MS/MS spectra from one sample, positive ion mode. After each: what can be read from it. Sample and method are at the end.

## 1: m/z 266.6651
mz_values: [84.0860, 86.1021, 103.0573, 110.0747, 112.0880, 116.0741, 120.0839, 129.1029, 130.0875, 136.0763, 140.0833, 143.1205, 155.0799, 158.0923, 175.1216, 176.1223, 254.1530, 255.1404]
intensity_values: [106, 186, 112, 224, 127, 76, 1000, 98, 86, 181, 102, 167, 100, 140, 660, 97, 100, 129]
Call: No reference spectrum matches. No formula scored well. Retention time: 166 s.

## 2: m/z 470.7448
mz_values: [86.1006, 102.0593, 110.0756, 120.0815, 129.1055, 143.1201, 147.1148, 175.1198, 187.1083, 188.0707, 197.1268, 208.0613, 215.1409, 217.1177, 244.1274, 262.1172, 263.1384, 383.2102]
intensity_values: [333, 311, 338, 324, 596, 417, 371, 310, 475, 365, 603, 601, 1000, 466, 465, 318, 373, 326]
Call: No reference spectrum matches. No formula scored well. By mass alone: 120.0815 C8H10N+. Commonly read as 120.0815 (phenylalanine immonium), though other structures fit. Retention time: 169 s.

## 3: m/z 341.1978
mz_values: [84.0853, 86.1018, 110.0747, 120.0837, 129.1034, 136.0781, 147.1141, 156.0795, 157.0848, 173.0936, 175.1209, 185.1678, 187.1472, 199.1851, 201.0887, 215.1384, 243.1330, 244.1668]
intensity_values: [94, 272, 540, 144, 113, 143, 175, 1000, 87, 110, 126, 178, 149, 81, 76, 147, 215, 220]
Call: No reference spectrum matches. No formula scored well. Retention time: 181 s.

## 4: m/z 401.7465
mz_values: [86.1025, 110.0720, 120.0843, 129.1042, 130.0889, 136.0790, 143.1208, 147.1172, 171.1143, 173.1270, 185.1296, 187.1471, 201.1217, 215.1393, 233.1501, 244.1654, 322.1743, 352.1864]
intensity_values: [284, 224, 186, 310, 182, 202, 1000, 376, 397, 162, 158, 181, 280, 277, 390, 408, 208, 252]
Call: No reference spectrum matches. No formula scored well. By mass alone: 147.1172 C11H15+. Retention time: 187 s.

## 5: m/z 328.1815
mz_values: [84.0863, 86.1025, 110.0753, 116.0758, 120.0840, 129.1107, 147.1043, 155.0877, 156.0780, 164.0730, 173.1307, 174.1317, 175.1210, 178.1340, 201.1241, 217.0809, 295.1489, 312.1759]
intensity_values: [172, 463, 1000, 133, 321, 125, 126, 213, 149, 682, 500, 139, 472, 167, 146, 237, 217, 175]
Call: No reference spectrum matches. No formula scored well. Retention time: 199 s.

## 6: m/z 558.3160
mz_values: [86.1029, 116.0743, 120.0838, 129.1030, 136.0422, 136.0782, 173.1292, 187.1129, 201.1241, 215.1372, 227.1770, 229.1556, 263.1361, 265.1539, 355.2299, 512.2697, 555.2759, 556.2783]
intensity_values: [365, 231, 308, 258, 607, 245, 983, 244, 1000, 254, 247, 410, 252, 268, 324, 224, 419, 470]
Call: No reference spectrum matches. No formula scored well. By mass alone: 129.1030 C6H13N2O+. Retention time: 237 s.

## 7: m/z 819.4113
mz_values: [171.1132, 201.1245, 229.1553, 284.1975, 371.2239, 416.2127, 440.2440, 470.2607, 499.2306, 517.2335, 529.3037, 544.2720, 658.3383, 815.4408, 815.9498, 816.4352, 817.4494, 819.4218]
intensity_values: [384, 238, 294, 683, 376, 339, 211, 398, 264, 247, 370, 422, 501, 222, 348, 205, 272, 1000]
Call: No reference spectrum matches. No formula scored well. By mass alone: 171.1132 C8H15N2O2+. Retention time: 238 s.

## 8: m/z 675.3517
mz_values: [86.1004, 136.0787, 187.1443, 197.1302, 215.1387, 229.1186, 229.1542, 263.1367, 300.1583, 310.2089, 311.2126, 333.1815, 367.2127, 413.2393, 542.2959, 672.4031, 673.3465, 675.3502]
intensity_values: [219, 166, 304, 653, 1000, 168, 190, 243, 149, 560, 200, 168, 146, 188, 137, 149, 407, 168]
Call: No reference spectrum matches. No formula scored well. Retention time: 245 s.

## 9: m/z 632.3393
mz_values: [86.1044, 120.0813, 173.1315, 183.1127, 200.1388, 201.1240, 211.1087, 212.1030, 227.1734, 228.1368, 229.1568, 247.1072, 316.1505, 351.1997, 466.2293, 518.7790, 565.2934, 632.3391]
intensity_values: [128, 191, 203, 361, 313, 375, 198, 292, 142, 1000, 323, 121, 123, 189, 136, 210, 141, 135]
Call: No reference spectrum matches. No formula scored well. By mass alone: 120.0813 C8H10N+. Commonly read as 120.0813 (phenylalanine immonium), though other structures fit. Retention time: 251 s.

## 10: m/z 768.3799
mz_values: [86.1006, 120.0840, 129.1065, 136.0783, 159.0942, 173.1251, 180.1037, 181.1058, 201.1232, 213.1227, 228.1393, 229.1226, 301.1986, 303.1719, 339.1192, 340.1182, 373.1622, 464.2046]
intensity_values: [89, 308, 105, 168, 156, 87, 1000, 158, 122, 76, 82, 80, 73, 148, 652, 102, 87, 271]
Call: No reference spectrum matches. No formula scored well. Retention time: 267 s.

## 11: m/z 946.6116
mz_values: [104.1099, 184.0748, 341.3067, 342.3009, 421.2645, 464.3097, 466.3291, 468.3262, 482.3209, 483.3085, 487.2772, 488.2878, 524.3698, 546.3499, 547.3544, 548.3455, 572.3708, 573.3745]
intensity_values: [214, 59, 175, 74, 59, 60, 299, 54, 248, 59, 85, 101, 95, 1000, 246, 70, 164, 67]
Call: Ion formula probably C46H94NO14P2+. Another ion of the same compound would help confirm this. Retention time: 441 s.

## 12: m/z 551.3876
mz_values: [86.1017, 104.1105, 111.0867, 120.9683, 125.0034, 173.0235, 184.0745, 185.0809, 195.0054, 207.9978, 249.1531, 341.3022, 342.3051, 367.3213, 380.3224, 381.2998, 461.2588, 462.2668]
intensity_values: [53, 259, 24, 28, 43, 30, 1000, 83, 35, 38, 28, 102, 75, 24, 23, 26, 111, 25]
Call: [M+H]+ of LPC 20:1, C28H56NO7P. What was isolated is the M+1 isotope of that ion. Confidence 0.91. Retention time: 450 s.

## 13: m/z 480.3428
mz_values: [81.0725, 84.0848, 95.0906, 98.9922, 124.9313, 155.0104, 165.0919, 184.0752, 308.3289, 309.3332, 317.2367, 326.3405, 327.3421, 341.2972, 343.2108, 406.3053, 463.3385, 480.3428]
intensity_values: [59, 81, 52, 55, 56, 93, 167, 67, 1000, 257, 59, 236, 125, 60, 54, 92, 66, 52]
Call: Ion formula C24H51NO6P+; adduct and structure open. Retention time: 462 s.

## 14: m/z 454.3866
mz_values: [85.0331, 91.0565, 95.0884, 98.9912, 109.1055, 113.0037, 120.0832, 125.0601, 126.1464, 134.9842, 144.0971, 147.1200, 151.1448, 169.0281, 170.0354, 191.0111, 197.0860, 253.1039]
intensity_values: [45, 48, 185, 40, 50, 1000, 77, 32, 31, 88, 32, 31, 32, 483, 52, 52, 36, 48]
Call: Ion formula probably C27H52NO4+. Some main peaks are unassigned, so the spectrum may be mixed. Retention time: 510 s.

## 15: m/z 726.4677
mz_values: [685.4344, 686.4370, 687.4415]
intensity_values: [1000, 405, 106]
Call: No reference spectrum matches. Ranked ion formulas (unconfirmed): C39H69NO9P+ (74% of fragment height). Retention time: 725 s.

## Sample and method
Source: Mus musculus
Mass spectrometer: maXis 4G
Treatment: glycocholic acid gavage
Extract: methanol-water (7:3)
Material: caecum
Title: Bile acids gavage experiment
Tags: bile acids, mice
